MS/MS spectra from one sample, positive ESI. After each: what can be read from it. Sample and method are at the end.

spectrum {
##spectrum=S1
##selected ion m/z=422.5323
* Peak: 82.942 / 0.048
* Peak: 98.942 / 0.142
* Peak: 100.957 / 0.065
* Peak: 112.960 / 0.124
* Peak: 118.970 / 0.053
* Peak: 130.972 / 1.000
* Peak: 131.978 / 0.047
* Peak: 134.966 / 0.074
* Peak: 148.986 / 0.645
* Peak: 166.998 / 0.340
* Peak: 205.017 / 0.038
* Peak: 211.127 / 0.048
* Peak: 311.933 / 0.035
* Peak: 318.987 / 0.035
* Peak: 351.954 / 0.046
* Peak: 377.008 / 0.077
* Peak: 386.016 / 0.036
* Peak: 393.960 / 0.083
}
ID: Reads as inorganic or metal-containing ion. Estimated probability 0.80. Retention time: 4.7 min.

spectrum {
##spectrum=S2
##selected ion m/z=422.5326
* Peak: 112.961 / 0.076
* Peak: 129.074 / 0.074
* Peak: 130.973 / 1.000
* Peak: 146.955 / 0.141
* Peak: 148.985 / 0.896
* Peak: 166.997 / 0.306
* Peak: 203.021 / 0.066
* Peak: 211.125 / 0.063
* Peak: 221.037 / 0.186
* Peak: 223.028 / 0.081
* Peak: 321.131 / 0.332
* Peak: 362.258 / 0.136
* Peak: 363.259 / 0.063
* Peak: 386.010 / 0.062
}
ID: Reads as inorganic or metal-containing ion. This scan alone may not settle the call. Estimated probability 0.78. Retention time: 5.3 min.

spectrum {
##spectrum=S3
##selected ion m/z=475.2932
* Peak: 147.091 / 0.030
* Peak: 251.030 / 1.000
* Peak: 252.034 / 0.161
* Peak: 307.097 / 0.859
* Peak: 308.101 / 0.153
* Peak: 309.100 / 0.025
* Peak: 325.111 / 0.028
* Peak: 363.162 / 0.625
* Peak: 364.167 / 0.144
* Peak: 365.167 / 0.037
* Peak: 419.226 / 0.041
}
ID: Ion formula probably C26H35N8O+. Another ion of the same compound would help confirm this. Some main peaks are unassigned, so the spectrum may be mixed. Retention time: 5.7 min.

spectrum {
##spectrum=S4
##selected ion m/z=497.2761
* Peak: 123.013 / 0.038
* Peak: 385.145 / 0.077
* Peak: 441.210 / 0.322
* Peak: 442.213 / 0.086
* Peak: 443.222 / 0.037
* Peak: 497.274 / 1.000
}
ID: Ion formula probably C26H34N8NaO+. This scan alone may not settle the call. Retention time: 5.7 min.

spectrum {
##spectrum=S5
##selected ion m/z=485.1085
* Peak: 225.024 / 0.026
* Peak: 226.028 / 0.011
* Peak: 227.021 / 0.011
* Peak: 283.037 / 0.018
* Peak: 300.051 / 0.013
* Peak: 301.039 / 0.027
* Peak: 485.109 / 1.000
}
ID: Reads as siloxane background ion. This scan alone may not settle the call. Estimated probability 0.93. Retention time: 5.8 min.

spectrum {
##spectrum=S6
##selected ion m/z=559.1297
* Peak: 223.045 / 0.019
* Peak: 224.046 / 0.016
* Peak: 225.027 / 0.021 (C10H6N2NaO3+)
* Peak: 226.026 / 0.009
* Peak: 227.021 / 0.019
* Peak: 268.980 / 0.006 (C13H7ClNaOS+)
* Peak: 283.035 / 0.010
* Peak: 284.991 / 0.011 (C11H5ClN3NaO3+•)
* Peak: 286.993 / 0.020
* Peak: 299.048 / 0.029
* Peak: 300.048 / 0.016
* Peak: 301.046 / 0.025
* Peak: 355.060 / 0.014
* Peak: 356.059 / 0.019
* Peak: 357.057 / 0.030
* Peak: 358.060 / 0.010
* Peak: 361.020 / 0.006 (C20H10ClN2OS+)
* Peak: 559.129 / 1.000 (C26H25ClN6NaO3S+ (precursor))
}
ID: Ion formula probably C26H25ClN6NaO3S+. This scan alone may not settle the call. Estimated probability 0.69. Retention time: 6.2 min.
Possible structures for C26H25ClN6O3S [M+Na]+ (probability): N#CCCN(C1CCCC1)S(=O)(=O)c1ccc(Nc2ncc3c(n2)-c2ccc(Cl)cc2NC(=O)C3)cc1, p=0.08 | [C-]#[N+]CCN(C1CCCC1)S(=O)(=O)c1ccc(Nc2ncc3c(n2)-c2ccc(Cl)cc2NC(=O)C3)cc1, p=0.03 | none of these, p=0.89

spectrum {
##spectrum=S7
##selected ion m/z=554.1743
* Peak: 73.008 / 0.073
* Peak: 223.045 / 0.780
* Peak: 224.047 / 0.268
* Peak: 225.024 / 0.624 (C10H10ClN2S+)
* Peak: 226.024 / 0.088
* Peak: 266.982 / 0.212
* Peak: 281.038 / 0.203
* Peak: 284.997 / 0.536
* Peak: 285.995 / 0.204
* Peak: 297.069 / 0.081
* Peak: 299.050 / 0.793
* Peak: 300.050 / 0.238
* Peak: 301.046 / 0.167 (C17H14ClOS+)
* Peak: 355.060 / 1.000
* Peak: 356.061 / 0.387
* Peak: 357.059 / 0.202
* Peak: 359.021 / 0.108
* Peak: 371.092 / 0.155 (C16H15N6O3S+)
}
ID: Ion formula probably C26H29ClN7O3S+. Another ion of the same compound would help confirm this. Estimated probability 0.64. Retention time: 6.2 min.

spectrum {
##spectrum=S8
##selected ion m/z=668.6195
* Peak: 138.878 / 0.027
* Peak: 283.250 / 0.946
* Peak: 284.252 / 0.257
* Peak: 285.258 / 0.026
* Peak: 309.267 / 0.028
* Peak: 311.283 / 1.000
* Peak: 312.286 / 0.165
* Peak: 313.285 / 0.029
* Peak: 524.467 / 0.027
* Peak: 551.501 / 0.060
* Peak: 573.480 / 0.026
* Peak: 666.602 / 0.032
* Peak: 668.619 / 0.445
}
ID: Ion formula probably C41H82NO5+. This scan alone may not settle the call. Estimated probability 0.74. Retention time: 6.7 min.

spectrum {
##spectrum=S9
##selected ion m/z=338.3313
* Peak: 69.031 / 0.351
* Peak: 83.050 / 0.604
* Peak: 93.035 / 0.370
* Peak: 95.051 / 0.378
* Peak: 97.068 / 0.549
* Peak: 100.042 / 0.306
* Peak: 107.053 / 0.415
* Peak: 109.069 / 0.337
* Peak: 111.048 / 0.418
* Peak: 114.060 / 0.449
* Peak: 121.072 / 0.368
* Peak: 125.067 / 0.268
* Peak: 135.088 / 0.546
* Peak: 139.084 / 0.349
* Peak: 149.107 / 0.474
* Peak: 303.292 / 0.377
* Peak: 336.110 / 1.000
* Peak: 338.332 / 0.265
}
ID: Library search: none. No confident formula. Retention time: 6.8 min.

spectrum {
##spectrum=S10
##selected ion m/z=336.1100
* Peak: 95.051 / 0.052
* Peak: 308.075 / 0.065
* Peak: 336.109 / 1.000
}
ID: Ion formula probably C17H14N5O3+. This scan alone may not settle the call. Retention time: 7.3 min.

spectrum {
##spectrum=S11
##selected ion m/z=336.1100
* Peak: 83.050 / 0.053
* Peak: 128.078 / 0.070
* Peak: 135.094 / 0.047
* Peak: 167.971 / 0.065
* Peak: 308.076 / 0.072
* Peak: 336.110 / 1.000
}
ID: Ion formula probably C17H14N5O3+. This scan alone may not settle the call. Retention time: 7.3 min.

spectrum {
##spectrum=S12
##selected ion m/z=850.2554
* Peak: 223.045 / 0.225 (C7H11O8+)
* Peak: 225.025 / 0.076
* Peak: 281.037 / 0.077
* Peak: 284.994 / 0.171 (C3H9O15+)
* Peak: 297.071 / 0.080
* Peak: 299.049 / 0.430
* Peak: 300.051 / 0.084
* Peak: 355.060 / 1.000
* Peak: 356.061 / 0.333
* Peak: 357.059 / 0.218
* Peak: 359.020 / 0.368
* Peak: 360.019 / 0.107 (C12H10NO12+)
* Peak: 371.092 / 0.389 (C23H15O5+)
* Peak: 372.093 / 0.110
* Peak: 373.087 / 0.091
* Peak: 429.083 / 0.223 (C21H17O10+)
* Peak: 431.083 / 0.075 (C17H19O13+)
* Peak: 445.113 / 0.087 (C22H21O10+)
}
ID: Ion formula probably C42H44NO18+. Another ion of the same compound would help confirm this. Estimated probability 0.80. Retention time: 7.6 min.

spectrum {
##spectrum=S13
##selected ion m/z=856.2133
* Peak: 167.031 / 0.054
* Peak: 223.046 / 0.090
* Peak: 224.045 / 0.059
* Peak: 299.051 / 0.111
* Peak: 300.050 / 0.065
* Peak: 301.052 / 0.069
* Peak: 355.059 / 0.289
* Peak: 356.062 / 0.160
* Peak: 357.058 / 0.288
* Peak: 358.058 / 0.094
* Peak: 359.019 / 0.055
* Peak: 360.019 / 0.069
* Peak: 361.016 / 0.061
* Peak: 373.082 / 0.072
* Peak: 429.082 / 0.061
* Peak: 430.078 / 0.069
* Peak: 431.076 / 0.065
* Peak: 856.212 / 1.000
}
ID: Ion formula probably C42H40NaO18+. What was isolated is the M+1 isotope of that ion. Estimated probability 0.75. Retention time: 7.6 min.

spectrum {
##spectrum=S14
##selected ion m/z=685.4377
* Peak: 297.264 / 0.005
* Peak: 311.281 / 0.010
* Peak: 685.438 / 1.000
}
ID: Ion formula C42H63NaO4P+; adduct and structure open. Another ion of the same compound would help confirm this. Retention time: 8.3 min.

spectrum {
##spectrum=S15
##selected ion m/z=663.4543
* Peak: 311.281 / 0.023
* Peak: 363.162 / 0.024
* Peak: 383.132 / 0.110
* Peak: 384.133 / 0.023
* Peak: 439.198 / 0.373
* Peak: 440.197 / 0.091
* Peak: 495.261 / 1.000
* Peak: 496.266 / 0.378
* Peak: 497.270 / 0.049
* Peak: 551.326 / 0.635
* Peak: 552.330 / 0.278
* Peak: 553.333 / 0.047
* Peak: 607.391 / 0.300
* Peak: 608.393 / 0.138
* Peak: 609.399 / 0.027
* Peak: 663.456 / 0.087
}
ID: Ion formula C42H64O4P+; adduct and structure open. This scan alone may not settle the call. Retention time: 8.4 min.

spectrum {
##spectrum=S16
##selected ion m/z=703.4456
* Peak: 383.133 / 0.049
* Peak: 423.183 / 0.070
* Peak: 439.196 / 0.153
* Peak: 495.264 / 1.000 (C28H41NaO4P+)
* Peak: 496.268 / 0.065
* Peak: 551.328 / 0.986
* Peak: 552.327 / 0.052
* Peak: 607.393 / 0.769 (C38H56O4P+ (loss of C4H9NaO))
* Peak: 608.397 / 0.075
* Peak: 663.452 / 0.554
* Peak: 701.408 / 0.194
* Peak: 703.448 / 0.087 (C42H65NaO5P+ (precursor))
}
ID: Ion formula probably C42H65NaO5P+. Estimated probability 0.87. Retention time: 8.5 min.

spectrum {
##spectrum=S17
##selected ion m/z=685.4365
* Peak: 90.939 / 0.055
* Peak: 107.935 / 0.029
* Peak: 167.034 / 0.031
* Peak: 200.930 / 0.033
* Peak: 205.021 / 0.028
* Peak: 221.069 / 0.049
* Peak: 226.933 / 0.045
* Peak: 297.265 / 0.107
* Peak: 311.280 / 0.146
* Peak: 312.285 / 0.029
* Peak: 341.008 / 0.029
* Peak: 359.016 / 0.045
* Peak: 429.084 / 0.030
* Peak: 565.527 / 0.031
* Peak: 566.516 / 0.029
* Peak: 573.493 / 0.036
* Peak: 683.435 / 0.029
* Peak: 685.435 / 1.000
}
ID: Ion formula C42H63NaO4P+; adduct and structure open. Another ion of the same compound would help confirm this. Retention time: 8.9 min.

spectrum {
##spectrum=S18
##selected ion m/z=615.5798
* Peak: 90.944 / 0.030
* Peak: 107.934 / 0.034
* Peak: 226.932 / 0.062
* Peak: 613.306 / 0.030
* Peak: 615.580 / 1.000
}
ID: Reads as inorganic or metal-containing ion. Estimated probability 0.65. Retention time: 9.0 min.

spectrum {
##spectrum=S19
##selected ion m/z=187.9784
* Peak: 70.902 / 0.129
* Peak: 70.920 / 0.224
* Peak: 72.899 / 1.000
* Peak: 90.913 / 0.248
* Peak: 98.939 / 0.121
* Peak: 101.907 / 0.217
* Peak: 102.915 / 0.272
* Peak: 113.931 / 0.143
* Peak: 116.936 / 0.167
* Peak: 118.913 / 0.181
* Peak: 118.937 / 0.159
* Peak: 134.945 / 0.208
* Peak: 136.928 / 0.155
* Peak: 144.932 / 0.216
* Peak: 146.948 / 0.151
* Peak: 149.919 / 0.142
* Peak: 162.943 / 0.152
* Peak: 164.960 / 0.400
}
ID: Reads as inorganic or metal-containing ion. Estimated probability 0.80. Retention time: 9.5 min.

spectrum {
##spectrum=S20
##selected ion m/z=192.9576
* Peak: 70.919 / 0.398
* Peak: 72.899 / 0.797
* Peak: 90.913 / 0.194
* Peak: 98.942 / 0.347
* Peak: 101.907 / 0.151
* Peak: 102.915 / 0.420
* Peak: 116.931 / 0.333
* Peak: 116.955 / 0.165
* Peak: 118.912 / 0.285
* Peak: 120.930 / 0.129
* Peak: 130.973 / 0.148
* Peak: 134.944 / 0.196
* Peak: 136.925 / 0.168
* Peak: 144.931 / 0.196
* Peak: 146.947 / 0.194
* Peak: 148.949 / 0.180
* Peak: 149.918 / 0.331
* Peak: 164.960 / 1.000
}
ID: Reads as inorganic or metal-containing ion. Estimated probability 0.80. Retention time: 9.5 min.

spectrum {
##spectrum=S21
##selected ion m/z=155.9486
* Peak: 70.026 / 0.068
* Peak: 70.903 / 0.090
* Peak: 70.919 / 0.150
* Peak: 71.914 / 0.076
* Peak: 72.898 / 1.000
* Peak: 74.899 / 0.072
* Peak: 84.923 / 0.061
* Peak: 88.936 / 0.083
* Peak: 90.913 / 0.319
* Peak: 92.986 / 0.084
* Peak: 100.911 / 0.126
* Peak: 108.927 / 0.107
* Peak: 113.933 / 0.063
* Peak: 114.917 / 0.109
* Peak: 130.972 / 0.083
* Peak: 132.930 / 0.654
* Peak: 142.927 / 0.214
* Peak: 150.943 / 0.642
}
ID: Reads as inorganic or metal-containing ion. Estimated probability 0.80. Retention time: 9.5 min.

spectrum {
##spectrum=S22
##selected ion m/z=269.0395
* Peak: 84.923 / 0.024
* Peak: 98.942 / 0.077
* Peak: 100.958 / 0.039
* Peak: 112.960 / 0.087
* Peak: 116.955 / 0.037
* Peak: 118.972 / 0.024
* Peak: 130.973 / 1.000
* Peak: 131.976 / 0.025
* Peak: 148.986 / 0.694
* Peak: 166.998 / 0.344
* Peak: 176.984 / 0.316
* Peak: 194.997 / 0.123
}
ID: Reads as inorganic or metal-containing ion. Estimated probability 0.80. Retention time: 9.5 min.

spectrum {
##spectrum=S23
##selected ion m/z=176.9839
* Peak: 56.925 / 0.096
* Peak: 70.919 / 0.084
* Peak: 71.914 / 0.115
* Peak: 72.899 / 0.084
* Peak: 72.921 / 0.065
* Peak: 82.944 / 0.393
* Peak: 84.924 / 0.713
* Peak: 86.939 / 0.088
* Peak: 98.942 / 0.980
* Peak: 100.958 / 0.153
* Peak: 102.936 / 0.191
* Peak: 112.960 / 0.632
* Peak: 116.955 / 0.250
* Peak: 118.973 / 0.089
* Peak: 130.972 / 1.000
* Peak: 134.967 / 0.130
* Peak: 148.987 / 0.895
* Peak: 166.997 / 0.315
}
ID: Reads as inorganic or metal-containing ion. Estimated probability 0.80. Retention time: 9.6 min.

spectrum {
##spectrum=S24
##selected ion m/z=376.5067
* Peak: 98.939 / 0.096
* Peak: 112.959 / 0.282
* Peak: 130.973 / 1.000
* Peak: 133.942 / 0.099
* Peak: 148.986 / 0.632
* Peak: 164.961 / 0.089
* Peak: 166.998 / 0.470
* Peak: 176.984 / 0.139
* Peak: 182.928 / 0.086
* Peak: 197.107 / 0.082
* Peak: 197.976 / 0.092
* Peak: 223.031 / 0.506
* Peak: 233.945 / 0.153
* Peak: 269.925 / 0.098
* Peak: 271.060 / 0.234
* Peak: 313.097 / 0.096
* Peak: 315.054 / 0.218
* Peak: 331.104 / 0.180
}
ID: Reads as inorganic or metal-containing ion. This scan alone may not settle the call. Estimated probability 0.78. Retention time: 9.6 min.

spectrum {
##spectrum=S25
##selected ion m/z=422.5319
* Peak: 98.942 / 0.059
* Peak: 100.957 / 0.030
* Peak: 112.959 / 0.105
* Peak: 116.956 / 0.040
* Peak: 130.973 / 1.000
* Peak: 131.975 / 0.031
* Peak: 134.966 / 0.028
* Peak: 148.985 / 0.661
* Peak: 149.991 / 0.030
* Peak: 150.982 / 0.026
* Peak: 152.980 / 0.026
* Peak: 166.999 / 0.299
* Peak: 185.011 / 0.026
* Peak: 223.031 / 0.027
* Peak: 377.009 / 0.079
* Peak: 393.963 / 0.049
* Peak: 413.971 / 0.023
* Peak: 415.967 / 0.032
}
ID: Reads as inorganic or metal-containing ion. Estimated probability 0.80. Retention time: 9.6 min.

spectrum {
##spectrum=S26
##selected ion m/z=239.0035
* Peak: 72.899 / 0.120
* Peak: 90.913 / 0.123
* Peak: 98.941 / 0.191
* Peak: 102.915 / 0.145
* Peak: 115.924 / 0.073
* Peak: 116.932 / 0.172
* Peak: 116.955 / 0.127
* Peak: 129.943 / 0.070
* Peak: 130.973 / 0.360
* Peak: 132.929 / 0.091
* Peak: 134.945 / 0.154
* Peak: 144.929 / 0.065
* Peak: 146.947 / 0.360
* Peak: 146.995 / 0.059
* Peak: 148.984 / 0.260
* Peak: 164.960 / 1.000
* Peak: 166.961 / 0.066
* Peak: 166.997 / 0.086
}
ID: Reads as inorganic or metal-containing ion. Estimated probability 0.80. Retention time: 9.8 min.

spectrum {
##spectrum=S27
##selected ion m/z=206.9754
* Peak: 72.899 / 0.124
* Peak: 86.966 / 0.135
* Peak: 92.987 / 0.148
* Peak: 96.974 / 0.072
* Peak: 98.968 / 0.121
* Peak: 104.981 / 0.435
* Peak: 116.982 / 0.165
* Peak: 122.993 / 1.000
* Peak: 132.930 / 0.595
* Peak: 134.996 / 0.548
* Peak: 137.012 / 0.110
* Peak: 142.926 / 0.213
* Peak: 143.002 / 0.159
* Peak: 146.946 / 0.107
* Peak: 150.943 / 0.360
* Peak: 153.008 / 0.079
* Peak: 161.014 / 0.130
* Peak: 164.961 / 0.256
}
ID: Reads as inorganic or metal-containing ion. Estimated probability 0.80. Retention time: 10.0 min.

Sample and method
MS platform: impact HD
Run type: pooled QC
Project: Human Skin Microbiome Isolates
